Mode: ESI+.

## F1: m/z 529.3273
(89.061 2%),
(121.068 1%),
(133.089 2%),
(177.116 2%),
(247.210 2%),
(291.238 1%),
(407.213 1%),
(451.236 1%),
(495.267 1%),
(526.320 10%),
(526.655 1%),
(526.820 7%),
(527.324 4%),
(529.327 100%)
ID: Ion formula C26H51NaO7P+; adduct and structure open. This ion alone may not settle the call. RT 7.0 min.

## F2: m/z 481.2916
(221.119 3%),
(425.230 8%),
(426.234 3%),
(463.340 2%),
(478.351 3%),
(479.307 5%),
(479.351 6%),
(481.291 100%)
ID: Ion formula probably C32H37N2O2+. This scan alone may not settle the call. RT 8.2 min.

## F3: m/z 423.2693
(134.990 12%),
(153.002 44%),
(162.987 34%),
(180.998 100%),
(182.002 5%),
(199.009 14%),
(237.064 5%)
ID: Tentative formulas, best first: C23H39N2O3S+ (score 0.16, explains 86%). RT 7.5 min.

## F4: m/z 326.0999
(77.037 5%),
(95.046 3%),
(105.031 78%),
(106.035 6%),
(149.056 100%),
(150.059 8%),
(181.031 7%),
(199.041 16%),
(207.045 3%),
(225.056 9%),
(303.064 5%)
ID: Unassigned. RT 6.0 min.

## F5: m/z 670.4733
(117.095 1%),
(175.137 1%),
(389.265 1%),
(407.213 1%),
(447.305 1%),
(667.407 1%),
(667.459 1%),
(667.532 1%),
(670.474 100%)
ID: Ion formula probably C35H70NNaO7P+. This ion alone may not settle the call. RT 8.8 min.

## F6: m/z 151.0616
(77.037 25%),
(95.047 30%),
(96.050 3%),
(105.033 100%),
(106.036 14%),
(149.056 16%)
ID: Ion C6H7N4O+, likely [M+H]+ of C6H6N4O; structure open. This scan alone may not settle the call. RT 6.0 min.

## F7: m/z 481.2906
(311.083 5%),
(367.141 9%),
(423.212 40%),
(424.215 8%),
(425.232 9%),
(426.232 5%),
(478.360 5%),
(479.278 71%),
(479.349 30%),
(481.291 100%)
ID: Ion C32H37N2O2+, likely [M+H]+ of C32H36N2O2; structure open. RT 8.3 min.

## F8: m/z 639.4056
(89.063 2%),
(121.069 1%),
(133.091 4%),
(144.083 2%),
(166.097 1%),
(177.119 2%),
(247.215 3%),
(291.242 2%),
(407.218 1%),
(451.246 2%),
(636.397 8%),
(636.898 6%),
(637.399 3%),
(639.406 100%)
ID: Ion formula probably C33H60NaO10+. This ion alone may not settle the call. RT 6.9 min.

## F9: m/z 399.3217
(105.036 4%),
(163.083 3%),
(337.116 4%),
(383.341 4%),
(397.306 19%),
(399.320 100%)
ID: Tentative formulas, best first: C22H43N2O4+ (score 0.09, explains 50%). RT 8.1 min.

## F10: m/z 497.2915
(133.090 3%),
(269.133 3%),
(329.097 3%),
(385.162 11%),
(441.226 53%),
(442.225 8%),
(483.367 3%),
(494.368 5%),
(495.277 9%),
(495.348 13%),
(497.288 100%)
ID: Mass differences fit C4H8 to 441.226. Tentative formulas, best first: C30H41O6+ (score 0.27, explains 52%); C23H46O9P+ (score 0.08, explains 58%). RT 8.2 min.

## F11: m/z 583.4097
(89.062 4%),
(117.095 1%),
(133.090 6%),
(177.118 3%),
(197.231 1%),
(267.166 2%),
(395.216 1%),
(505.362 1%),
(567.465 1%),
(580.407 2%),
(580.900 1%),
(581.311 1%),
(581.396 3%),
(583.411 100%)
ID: Mass differences fit C6H6 to 505.362. RT 8.1 min.

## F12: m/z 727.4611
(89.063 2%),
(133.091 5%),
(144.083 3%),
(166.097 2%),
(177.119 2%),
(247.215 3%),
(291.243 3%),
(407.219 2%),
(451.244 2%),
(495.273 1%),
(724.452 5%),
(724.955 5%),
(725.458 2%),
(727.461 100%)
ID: Ion formula probably C37H68NaO12+. This ion alone may not settle the call. RT 6.9 min.

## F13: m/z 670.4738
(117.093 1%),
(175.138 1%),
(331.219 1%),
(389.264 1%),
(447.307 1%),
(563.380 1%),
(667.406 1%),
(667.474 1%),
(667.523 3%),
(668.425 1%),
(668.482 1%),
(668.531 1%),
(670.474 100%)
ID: Ion formula probably C35H70NNaO7P+. This ion alone may not settle the call. RT 8.7 min.

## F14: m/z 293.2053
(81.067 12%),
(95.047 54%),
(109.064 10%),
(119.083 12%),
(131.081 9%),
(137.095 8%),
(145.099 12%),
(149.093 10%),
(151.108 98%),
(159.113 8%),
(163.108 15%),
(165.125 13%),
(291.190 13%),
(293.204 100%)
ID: Tentative formulas, best first: C13H29N2O5+ (score 0.36, explains 84%). RT 6.2 min.

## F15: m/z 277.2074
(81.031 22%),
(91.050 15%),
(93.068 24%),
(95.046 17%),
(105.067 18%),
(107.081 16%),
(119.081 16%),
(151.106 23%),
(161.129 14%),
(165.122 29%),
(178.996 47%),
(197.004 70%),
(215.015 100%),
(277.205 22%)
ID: Not annotated. RT 6.7 min.

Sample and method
Organism or sample type: Homo sapiens
Instrument: impact
Sample metadata: extract: methanol-water (1:1); clinical group: type 1 diabetes; method: C18 reverse phase, positive ESI, Bruker Maxis Impact; material: feces
Project: SEED Grants - - Fecal
Tags: GNPS, SEED Grants, Metabolomics, Fecal
